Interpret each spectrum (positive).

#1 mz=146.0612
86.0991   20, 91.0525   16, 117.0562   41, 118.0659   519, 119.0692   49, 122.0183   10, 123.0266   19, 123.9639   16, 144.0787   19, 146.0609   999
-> Ion formula C9H8NO+; adduct and structure open. A better scan would help confirm this. (p = 0.95). Retention 1.6 min.
Peak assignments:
- 118.0659 = C8H8N+
- 146.0609 = precursor

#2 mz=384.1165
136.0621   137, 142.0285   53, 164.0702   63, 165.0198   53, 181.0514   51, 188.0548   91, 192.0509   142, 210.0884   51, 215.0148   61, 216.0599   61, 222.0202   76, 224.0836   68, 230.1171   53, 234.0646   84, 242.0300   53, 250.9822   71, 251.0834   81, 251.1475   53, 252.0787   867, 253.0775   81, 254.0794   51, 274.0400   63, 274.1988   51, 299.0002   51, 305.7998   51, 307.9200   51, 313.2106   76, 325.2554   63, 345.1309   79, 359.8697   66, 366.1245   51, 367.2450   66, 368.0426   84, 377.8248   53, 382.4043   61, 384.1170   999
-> Ion formula C14H18N5O8+; adduct and structure open. Retention 1.5 min.

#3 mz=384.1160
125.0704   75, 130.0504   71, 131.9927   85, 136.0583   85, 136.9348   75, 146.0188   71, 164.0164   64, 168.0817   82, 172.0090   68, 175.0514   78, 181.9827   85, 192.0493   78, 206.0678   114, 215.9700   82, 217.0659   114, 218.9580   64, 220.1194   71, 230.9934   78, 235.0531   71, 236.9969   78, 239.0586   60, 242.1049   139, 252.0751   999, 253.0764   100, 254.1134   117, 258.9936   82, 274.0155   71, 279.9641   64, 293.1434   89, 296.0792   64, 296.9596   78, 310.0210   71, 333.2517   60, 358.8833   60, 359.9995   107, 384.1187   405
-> Tentative composition C14H18N5O8+. (p = 0.58). Retention 1.5 min.
Possible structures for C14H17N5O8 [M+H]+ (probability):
- S-N6-succinyladenosine, O=C(O)CC(Nc1ncnc2c1ncn2C1OC(CO)C(O)C1O)C(=O)O 30%
- other 70%
Peak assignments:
- 130.0504 = C5H8NO3+
- 131.9927 = C3H2NO5+
- 146.0188 = C3H4N3O4+
- 168.0817 = C12H10N+
- 172.0090 = C2H6NO8+
- 175.0514 = C9H7N2O2+
- 252.0751 = C9H10N5O4+
- 384.1187 = precursor

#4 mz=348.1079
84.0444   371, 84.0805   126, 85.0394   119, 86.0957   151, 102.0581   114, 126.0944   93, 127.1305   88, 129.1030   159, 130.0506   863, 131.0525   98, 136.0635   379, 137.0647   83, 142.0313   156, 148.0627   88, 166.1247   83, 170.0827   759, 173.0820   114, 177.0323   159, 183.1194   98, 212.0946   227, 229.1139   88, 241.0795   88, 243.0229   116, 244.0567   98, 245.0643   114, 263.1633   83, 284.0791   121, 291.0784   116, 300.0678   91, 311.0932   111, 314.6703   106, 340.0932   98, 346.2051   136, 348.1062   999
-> By mass alone: 86.0957 C5H12N+, 85.0394 C3H5N2O+, 84.0805 C5H10N+. No confident formula. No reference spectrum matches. Retention 1.8 min.

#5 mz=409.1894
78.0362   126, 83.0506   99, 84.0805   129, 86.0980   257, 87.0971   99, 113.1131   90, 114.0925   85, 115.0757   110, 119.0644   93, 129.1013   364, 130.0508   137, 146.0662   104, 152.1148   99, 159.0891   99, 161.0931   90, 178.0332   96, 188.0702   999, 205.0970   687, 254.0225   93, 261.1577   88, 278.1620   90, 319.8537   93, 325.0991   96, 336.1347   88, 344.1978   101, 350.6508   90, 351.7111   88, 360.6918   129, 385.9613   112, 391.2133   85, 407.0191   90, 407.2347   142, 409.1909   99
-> Tentative composition C22H25N4O4+. (p = 0.57). Retention 1.7 min.
Peak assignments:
- 83.0506 = C5H7O+
- 84.0805 = C5H10N+
- 86.0980 = C5H12N+
- 114.0925 = C6H12NO+
- 115.0757 = C6H11O2+
- 129.1013 = C6H13N2O+
- 130.0508 = C5H8NO3+
- 159.0891 = C5H11N4O2+
- 161.0931 = C6H13N2O3+
- 205.0970 = C11H13N2O2+
- 336.1347 = C19H18N3O3+
- 409.1909 = precursor

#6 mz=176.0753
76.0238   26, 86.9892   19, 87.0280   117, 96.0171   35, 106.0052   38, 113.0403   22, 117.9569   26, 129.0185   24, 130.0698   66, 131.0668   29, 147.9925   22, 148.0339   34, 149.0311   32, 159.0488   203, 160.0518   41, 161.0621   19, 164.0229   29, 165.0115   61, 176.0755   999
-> C7H14NO2S+; most likely C7H13NO2S as [M+H]+. No structure assigned. Likely class: Carboxylic acids and derivatives. A better scan would help confirm this. (p = 0.90). Retention 1.5 min.
Possible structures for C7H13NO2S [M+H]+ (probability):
- 2-propyl-1,3-thiazolidine-4-carboxylic acid, CCCC1NC(C(=O)O)CS1 21%
- 2-propan-2-yl-1,3-thiazolidine-4-carboxylic acid, CC(C)C1NC(C(=O)O)CS1 6%
- 5,6-dimethylthiomorpholine-3-carboxylic acid, CC1NC(C(=O)O)CSC1C 5%
- other 68%
Peak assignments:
- 76.0238 = C2H6NS+
- 86.9892 = C3H3OS+
- 87.0280 = C4H7S+
- 130.0698 = C6H12NS+
- 159.0488 = C7H11O2S+
- 176.0755 = precursor

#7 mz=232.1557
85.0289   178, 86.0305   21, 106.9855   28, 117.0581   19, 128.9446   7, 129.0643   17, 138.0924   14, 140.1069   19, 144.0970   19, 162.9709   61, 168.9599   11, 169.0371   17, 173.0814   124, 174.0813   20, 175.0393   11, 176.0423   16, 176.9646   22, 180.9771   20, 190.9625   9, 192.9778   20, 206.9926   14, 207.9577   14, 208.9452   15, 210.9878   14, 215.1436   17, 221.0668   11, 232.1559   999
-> Tentative composition C11H22NO4+. (p = 0.89). Retention 1.5 min.
Peak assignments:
- 85.0289 = C4H5O2+
- 138.0924 = C8H12NO+
- 140.1069 = C8H14NO+
- 173.0814 = C8H13O4+
- 232.1559 = precursor

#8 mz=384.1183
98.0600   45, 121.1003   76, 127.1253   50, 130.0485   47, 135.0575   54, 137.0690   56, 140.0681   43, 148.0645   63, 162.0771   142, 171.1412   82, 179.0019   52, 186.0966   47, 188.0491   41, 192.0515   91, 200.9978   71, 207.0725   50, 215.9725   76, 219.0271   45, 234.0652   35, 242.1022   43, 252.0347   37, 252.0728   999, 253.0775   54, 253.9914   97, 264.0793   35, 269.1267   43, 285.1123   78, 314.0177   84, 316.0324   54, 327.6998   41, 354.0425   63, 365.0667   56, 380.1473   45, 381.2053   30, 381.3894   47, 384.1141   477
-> [M+H]+ of C14H17N5O8, probably S-N6-succinyladenosine, O=C(O)CC(Nc1ncnc2c1ncn2C1OC(CO)C(O)C1O)C(=O)O. (p = 0.82). Retention 1.5 min.
Possible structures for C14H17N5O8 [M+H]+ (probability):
- S-N6-succinyladenosine, O=C(O)CC(Nc1ncnc2c1ncn2C1OC(CO)C(O)C1O)C(=O)O 82%
- other 18%
Peak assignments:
- 98.0600 = C5H8NO+
- 121.1003 = C9H13+
- 135.0575 = C7H7N2O+
- 207.0725 = C5H11N4O5+
- 219.0271 = C6H7N2O7+
- 269.1267 = C11H17N4O4+
- 285.1123 = C12H17N2O6+
- 384.1141 = precursor

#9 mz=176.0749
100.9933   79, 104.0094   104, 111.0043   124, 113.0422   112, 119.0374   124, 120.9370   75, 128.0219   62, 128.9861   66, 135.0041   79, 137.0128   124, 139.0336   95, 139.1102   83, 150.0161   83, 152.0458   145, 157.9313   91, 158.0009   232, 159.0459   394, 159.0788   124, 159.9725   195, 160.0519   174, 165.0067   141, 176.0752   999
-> Ion formula C7H14NO2S+; adduct and structure open. A better scan would help confirm this. Retention 1.5 min.

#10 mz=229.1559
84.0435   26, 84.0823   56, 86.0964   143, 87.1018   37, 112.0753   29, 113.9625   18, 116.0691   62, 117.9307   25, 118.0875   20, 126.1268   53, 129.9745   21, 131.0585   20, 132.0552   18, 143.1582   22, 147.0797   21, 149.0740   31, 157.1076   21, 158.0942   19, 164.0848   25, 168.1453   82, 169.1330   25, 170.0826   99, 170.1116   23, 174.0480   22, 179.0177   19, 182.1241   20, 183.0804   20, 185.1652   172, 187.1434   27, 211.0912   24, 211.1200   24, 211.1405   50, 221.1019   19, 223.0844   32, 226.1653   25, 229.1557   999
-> C11H21N2O3+; most likely C11H20N2O3 as [M+H]+. No structure assigned. A better scan would help confirm this. (p = 0.88). Retention 1.7 min.
Possible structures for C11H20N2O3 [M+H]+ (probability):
- H-Ile-Pro-OH, CCC(C)C(N)C(=O)N1CCCC1C(=O)O 11%
- Leucylproline, CC(C)CC(N)C(=O)N1CCCC1C(=O)O 7%
- other 82%
Peak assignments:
- 84.0435 = C4H6NO+
- 84.0823 = C5H10N+
- 86.0964 = C5H12N+
- 112.0753 = C6H10NO+
- 118.0875 = C5H12NO2+
- 126.1268 = C8H16N+
- 147.0797 = C10H11O+
- 169.1330 = C9H17N2O+
- 170.0826 = C8H12NO3+
- 185.1652 = C10H21N2O+
- 187.1434 = C9H19N2O2+
- 229.1557 = precursor

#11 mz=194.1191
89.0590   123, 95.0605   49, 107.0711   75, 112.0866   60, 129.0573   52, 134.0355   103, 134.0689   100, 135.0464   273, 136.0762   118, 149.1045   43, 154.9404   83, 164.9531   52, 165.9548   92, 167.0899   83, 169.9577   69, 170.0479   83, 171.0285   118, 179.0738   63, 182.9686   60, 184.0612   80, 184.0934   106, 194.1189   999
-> Ion formula C11H16NO2+; adduct and structure open. A better scan would help confirm this. Retention 1.6 min.

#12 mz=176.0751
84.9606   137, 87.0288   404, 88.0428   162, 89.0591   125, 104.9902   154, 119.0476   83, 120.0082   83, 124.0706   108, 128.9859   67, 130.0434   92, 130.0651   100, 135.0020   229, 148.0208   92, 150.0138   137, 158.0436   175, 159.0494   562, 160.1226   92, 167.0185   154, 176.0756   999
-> Tentative composition C7H14NO2S+. Retention 1.5 min.

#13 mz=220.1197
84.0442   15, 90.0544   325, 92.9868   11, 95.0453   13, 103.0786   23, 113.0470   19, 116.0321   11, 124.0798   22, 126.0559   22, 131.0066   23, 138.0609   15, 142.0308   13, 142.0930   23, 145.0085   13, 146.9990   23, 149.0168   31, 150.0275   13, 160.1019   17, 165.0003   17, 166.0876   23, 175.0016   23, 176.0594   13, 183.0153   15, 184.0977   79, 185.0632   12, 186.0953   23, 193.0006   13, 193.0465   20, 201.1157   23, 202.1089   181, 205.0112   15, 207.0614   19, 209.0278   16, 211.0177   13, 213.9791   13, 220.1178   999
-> [M+H]+ of C9H17NO5, probably pantothenic acid, CC(C)(CO)C(O)C(=O)NCCC(=O)O. Likely class: Organooxygen compounds. A better scan would help confirm this. (p = 0.87). Retention 1.5 min.
Possible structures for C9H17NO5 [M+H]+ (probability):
- pantothenic acid, CC(C)(CO)C(O)C(=O)NCCC(=O)O 87%
- other 13%
Peak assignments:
- 84.0442 = C4H6NO+
- 90.0544 = C3H8NO2+
- 126.0559 = C6H8NO2+
- 166.0876 = C9H12NO2+
- 184.0977 = C9H14NO3+
- 202.1089 = C9H16NO4+
- 220.1178 = precursor

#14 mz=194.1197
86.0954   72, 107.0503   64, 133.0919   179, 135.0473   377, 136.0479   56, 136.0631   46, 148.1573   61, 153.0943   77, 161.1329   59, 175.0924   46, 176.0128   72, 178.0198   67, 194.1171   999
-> Ion formula C11H16NO2+; adduct and structure open. A better scan would help confirm this. Retention 1.5 min.

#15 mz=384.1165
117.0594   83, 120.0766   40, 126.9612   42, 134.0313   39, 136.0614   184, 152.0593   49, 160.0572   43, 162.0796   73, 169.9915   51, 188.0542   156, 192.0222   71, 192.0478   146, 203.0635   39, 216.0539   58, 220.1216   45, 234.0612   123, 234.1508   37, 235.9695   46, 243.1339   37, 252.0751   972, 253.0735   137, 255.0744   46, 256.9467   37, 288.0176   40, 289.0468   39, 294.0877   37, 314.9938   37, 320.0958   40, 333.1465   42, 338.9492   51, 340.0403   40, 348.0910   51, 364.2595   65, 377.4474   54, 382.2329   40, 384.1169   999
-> [M+H]+ of C14H17N5O8, probably S-N6-succinyladenosine, O=C(O)CC(Nc1ncnc2c1ncn2C1OC(CO)C(O)C1O)C(=O)O. (p = 0.79). Retention 1.5 min.
Possible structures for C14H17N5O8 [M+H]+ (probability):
- S-N6-succinyladenosine, O=C(O)CC(Nc1ncnc2c1ncn2C1OC(CO)C(O)C1O)C(=O)O 79%
- other 21%
Peak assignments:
- 120.0766 = C3H10N3O2+
- 252.0751 = C9H10N5O4+ (*n1cnc2c(NC(CC(=O)O)C(=O)O)ncnc21)
- 255.0744 = C9H11N4O5+
- 384.1169 = precursor

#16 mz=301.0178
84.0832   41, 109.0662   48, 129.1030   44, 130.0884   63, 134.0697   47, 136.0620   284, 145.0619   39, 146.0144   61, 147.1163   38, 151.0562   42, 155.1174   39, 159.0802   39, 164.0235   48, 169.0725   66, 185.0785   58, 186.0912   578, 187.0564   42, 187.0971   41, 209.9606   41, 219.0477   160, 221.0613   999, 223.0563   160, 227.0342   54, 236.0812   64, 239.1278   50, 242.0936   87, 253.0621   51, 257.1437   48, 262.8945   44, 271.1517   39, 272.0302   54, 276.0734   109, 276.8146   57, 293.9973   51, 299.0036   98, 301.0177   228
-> Losses from the precursor: SO3 to 221.0613. No confident formula. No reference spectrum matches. Retention 1.6 min.

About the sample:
MS platform: maXis
Sample: run type: pooled QC
Dataset: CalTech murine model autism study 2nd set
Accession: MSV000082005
